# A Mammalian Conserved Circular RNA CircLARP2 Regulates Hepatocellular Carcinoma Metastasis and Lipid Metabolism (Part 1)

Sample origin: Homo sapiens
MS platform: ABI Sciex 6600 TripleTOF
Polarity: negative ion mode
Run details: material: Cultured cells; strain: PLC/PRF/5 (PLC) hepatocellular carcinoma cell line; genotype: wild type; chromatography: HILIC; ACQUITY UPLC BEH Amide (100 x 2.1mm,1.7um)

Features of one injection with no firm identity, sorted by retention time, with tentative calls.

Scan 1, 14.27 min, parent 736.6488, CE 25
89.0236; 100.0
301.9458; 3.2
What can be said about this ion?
Best ion formula, uncertain: C45H86NO6-. Another ion of the same compound would help confirm this.

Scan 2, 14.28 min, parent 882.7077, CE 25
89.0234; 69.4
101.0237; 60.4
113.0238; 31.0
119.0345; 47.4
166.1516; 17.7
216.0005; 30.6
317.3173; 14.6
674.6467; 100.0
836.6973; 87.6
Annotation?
The ion is C51H96NO10-.

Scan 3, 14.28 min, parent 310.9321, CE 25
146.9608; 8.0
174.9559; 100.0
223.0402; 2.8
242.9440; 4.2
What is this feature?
Likely inorganic or metal-containing ion.

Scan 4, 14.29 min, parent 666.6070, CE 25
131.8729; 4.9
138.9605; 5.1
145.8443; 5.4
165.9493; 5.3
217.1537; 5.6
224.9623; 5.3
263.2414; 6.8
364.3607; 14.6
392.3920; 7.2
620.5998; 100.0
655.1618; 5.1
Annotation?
The ion is C41H80NO5-. Class: Sphingolipids. A better scan would help confirm this.
Fragment ions: 364.3607 = C24H46NO- | 392.3920 = C26H50NO- | 620.5998 = C40H78NO3-

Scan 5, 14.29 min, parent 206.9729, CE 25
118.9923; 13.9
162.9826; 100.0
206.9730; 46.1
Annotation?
Likely inorganic or metal-containing ion.

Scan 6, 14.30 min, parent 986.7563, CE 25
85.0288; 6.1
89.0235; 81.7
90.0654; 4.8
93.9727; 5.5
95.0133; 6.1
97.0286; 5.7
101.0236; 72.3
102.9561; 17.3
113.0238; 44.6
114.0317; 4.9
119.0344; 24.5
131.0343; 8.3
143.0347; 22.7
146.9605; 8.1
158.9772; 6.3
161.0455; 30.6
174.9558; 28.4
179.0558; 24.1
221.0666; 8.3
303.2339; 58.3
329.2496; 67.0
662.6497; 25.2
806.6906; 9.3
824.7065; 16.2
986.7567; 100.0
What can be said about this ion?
Best ion formula, uncertain: C55H104NO13-. Another ion of the same compound would help confirm this.
Fragment ions: 95.0133 = C5H3O2- | 113.0238 = C5H5O3- | 119.0344 = C4H7O4- | 143.0347 = C6H7O4- | 161.0455 = C6H9O5- | 179.0558 = C6H11O6- | 221.0666 = C8H13O7- | 303.2339 = C20H31O2- | 329.2496 = C22H33O2- | 662.6497 = C43H84NO3- | 806.6906 = C49H92NO7- | 986.7567 = precursor

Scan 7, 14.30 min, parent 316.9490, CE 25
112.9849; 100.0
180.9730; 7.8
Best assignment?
Likely inorganic or metal-containing ion.

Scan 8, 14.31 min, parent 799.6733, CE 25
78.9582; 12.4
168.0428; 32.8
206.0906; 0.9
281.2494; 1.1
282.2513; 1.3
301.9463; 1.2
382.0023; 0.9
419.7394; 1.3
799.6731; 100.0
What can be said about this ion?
The ion is C46H92N2O6P-. Class: Sphingolipids.
Fragment ions: 168.0428 = C4H11NO4P- | 799.6731 = precursor

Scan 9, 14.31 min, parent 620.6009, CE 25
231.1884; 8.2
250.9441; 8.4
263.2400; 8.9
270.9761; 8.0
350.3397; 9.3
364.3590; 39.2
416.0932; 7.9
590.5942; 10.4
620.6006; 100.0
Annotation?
Probably Cer 40:1;O2, C40H79NO3, as [M-H]-.

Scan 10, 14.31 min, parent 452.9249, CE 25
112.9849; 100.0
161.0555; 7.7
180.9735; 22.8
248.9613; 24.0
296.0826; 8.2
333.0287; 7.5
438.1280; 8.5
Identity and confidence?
Likely inorganic or metal-containing ion.

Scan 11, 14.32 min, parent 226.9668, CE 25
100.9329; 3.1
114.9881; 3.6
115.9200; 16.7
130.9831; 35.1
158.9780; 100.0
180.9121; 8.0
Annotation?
Likely inorganic or metal-containing ion.

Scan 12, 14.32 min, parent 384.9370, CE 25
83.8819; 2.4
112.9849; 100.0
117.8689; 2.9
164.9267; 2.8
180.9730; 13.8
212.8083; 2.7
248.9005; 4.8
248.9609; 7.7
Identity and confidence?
Likely salt cluster ion: C6O6F9Na2-.

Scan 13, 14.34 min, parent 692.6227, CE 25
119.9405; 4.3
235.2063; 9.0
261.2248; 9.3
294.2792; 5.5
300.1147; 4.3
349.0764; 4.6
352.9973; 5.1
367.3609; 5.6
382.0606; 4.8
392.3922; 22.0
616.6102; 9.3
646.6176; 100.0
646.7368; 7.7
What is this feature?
Best ion formula, uncertain: C43H82NO5-. Another ion of the same compound would help confirm this.
Fragment ions: 646.6176 = C42H80NO3-

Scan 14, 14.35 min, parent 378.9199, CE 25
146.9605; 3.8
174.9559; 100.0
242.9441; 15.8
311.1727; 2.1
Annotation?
Likely inorganic or metal-containing ion.

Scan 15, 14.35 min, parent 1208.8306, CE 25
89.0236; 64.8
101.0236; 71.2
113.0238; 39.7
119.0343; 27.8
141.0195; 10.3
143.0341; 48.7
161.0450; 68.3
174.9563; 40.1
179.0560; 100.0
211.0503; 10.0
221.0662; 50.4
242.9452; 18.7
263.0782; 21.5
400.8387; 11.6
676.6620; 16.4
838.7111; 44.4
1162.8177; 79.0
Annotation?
Best ion formula, uncertain: C63H118NO20-. A better scan would help confirm this.

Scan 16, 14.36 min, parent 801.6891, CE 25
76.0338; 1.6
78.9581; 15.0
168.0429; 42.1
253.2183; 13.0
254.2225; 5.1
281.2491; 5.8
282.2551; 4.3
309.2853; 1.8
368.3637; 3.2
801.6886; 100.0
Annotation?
Tentatively the lipid SM 41:0;O2 (C46H95N2O6P, [M-H]-).
Fragment ions: 168.0429 = C4H11NO4P- | 253.2183 = C16H29O2- | 281.2491 = C18H33O2- | 801.6886 = precursor

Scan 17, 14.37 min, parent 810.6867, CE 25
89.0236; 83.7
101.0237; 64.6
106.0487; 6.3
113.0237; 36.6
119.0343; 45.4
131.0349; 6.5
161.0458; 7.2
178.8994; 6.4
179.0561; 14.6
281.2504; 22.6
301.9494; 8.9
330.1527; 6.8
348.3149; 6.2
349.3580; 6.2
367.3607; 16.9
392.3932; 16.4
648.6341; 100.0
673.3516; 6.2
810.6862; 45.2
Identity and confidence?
The ion is C48H92NO8-.

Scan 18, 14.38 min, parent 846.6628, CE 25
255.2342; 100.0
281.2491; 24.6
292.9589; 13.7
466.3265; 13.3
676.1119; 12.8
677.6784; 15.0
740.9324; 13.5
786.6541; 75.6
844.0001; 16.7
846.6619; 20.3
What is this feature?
Best ion formula, uncertain: C47H93NO9P-.
Fragment ions: 255.2342 = C16H31O2- | 281.2491 = C18H33O2- | 846.6619 = precursor

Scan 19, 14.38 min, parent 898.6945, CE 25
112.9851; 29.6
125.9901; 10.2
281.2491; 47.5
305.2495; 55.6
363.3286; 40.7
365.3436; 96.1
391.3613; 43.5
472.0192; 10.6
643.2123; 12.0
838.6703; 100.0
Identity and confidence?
Tentatively the lipid PC O-42:3 (C50H96NO7P, [M+HCOO]-).
Fragment ions: 281.2491 = C18H33O2- | 305.2495 = C20H33O2- | 363.3286 = C24H43O2- | 365.3436 = C24H45O2- | 838.6703 = C49H93NO7P-
